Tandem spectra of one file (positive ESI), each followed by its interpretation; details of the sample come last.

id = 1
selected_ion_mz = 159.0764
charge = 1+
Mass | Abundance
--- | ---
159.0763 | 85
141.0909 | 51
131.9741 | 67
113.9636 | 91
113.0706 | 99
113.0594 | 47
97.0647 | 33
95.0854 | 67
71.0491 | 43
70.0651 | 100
C6H11N2O3+; most likely C6H10N2O3 as [M+H]+. No structure assigned. RT = 0.5 min

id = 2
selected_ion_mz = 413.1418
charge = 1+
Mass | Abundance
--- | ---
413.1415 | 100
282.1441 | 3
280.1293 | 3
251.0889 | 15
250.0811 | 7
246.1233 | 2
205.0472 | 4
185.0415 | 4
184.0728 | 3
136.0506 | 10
Mass differences fit C6H10O5 to 251.0889. RT = 0.5 min

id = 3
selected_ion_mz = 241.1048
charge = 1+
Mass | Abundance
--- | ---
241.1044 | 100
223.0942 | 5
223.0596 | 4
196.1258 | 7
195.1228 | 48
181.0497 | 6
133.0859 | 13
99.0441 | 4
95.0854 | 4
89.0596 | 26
Ion formula probably C10H18NaO5+. RT = 0.5 min

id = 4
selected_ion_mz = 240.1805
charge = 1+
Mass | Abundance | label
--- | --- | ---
222.1118 | 6 | 
217.0156 | 3 | 
196.1334 | 7 | 
195.1226 | 100 | C8H19O5+ loss of C2H7N
181.0493 | 4 | 
177.1123 | 5 | C8H17O4+ loss of C2H9NO
151.0966 | 4 | C6H15O4+ loss of C4H11NO
133.0858 | 25 | 
107.0702 | 6 | C4H11O3+
89.0596 | 45 | C4H9O2+
Tentatively 3,6,9,12-Tetraoxatetradecan-1-ol, CCOCCOCCOCCOCCO (C10H22O5, [M+NH4]+). Likely class: Organooxygen compounds. RT = 0.5 min.
Structure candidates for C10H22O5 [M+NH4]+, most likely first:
3,6,9,12-Tetraoxatetradecan-1-ol, CCOCCOCCOCCOCCO 0.70
other 0.30

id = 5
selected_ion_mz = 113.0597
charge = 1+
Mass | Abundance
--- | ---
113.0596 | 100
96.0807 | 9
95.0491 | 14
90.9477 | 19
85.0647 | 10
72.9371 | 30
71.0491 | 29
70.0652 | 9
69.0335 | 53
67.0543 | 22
Mass differences fit H2O to 95.0491, CO to 85.0647, C2H2O to 71.0491, CH2O2 to 67.0543. Low-mass fragments fit 95.0491 C6H7O+, 85.0647 C5H9O+, 71.0491 C4H7O+, 69.0335 C4H5O+, 67.0543 C5H7+. RT = 0.5 min

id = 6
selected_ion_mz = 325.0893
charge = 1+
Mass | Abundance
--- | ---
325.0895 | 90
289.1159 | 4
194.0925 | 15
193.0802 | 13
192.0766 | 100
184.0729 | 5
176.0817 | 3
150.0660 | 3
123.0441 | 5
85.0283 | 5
The ion is C13H18NaO8+. Another ion of the same compound would help confirm this. RT = 0.6 min

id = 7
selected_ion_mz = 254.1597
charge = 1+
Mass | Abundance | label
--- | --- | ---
237.0741 | 56 | 
209.1013 | 50 | C8H17O6+ loss of C2H7N
208.0962 | 45 | 
190.0862 | 42 | 
167.0705 | 45 | 
165.0889 | 67 | 
162.0910 | 100 | 
87.0441 | 47 | C4H7O2+
83.0854 | 43 | C6H11+
81.0697 | 44 | C6H9+
The ion is C10H24NO6+. This scan alone may not settle the call. RT = 0.6 min

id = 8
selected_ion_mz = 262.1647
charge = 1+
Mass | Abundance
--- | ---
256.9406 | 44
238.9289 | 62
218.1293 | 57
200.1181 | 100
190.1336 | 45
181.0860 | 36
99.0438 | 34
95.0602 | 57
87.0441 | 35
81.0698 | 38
Ion formula probably C12H24NO5+. This scan alone may not settle the call. RT = 0.6 min

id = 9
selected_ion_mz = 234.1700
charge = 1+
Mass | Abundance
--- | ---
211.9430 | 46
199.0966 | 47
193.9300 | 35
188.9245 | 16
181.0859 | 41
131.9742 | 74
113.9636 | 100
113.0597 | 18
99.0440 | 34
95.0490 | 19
Ion formula probably C11H24NO4+. Some main peaks are unassigned, so the spectrum may be mixed. RT = 0.6 min

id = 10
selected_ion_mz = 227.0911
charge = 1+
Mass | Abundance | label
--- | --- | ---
227.0886 | 40 | C11H15O5+ precursor
209.0765 | 14 | 
181.0494 | 100 | C9H9O4+ loss of C2H6O
177.0546 | 25 | C10H9O3+ loss of CH6O2
167.0701 | 57 | C9H11O3+ loss of C2H4O2
149.0596 | 12 | C9H9O2+ loss of C2H6O3
121.0647 | 9 | C8H9O+
100.1121 | 16 | 
95.0854 | 9 | C7H11+
70.0652 | 9 | 
The ion is C11H15O5+. This scan alone may not settle the call. RT = 0.6 min

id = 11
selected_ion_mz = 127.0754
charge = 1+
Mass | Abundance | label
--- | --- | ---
127.0752 | 55 | C7H11O2+ precursor
109.0648 | 25 | C7H9O+ loss of H2O
109.0284 | 100 | 
85.0647 | 18 | C5H9O+ loss of C2H2O
85.0283 | 91 | C4H5O2+ loss of C3H6
83.0491 | 94 | C5H7O+ loss of C2H4O
81.0699 | 76 | C6H9+ loss of CH2O2
81.0335 | 40 | C5H5O+ loss of C2H6O
79.0542 | 16 | C6H7+ loss of CH4O2
71.0492 | 18 | C4H7O+ loss of C3H4O
C7H11O2+; most likely C7H10O2 as [M+H]+. No structure assigned. RT = 0.6 min

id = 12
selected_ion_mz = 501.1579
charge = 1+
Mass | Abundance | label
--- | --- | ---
501.1576 | 100 | C20H30NaO13+ precursor
369.1150 | 3 | C15H22NaO9+
318.0878 | 1 | 
317.0839 | 21 | C11H18NaO9+
229.0678 | 1 | C8H14NaO6+
215.0522 | 1 | 
207.0625 | 3 | C9H12NaO4+
206.0548 | 4 | C9H11NaO4+•
185.0416 | 1 | 
169.0471 | 1 | 
[M+Na]+ of C20H30O13; a weak lead is COc1cc(OC)c(OC2OC(COC3OCC(O)(CO)C3O)C(O)C(O)C2O)c(OC)c1 or something close to it. Likely class: Organooxygen compounds. RT = 0.6 min

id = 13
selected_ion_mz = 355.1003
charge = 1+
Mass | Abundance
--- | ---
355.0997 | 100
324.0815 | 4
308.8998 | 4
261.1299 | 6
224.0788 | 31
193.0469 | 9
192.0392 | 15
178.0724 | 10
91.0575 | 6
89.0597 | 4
The ion is C14H20NaO9+. RT = 0.6 min

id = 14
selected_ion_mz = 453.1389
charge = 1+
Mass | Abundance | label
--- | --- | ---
291.0861 | 37 | C15H15O6+
207.0650 | 6 | C11H11O4+
165.0544 | 25 | C9H9O3+
163.0385 | 7 | C9H7O3+
151.0386 | 4 | C8H7O3+
147.0440 | 12 | C9H7O2+
140.0420 | 6 | 
139.0388 | 100 | C7H7O3+
123.0439 | 55 | C7H7O2+
85.0283 | 8 | C4H5O2+
[M+H]+ of C21H24O11; a weak lead is Catechin 7-O-glucopyranoside, OCC1OC(Oc2cc(O)c3c(c2)OC(c2ccc(O)c(O)c2)C(O)C3)C(O)C(O)C1O or something close to it. Likely class: Flavonoids. RT = 0.6 min.
Structure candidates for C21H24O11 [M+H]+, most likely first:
Catechin 7-O-glucopyranoside, OCC1OC(Oc2cc(O)c3c(c2)OC(c2ccc(O)c(O)c2)C(O)C3)C(O)C(O)C1O 0.50
Catechin-5-O-glucoside, OCC1OC(Oc2cc(O)cc3c2CC(O)C(c2ccc(O)c(O)c2)O3)C(O)C(O)C1O 0.17
Catechin 4'-O-glucopyranoside, OCC1OC(Oc2ccc(C3Oc4cc(O)cc(O)c4CC3O)cc2O)C(O)C(O)C1O 0.07
Catechin 3'-glucoside, OCC1OC(Oc2cc(C3Oc4cc(O)cc(O)c4CC3O)ccc2O)C(O)C(O)C1O 0.05
other 0.21

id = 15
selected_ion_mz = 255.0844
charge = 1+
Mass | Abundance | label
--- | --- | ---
255.0841 | 100 | C10H16NaO6+ precursor
237.1108 | 18 | 
237.0732 | 18 | C10H14NaO5+ loss of H2O
215.0586 | 21 | 
165.0889 | 33 | C8H14NaO2+ loss of C2H2O4
95.0855 | 21 | C7H11+
83.0856 | 19 | C6H11+
81.0700 | 21 | C6H9+
69.0700 | 24 | C5H9+
57.0701 | 19 | C4H9+
Ion formula probably C10H16NaO6+. RT = 0.6 min

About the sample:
Source given for the study: built environment
Instrument: Q Exactive
Preparation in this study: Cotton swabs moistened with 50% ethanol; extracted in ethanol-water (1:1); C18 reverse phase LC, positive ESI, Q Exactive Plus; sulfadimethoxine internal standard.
Method: C18 positive ESI Q Exactive Plus
Extract: 50% ethanol
Dataset: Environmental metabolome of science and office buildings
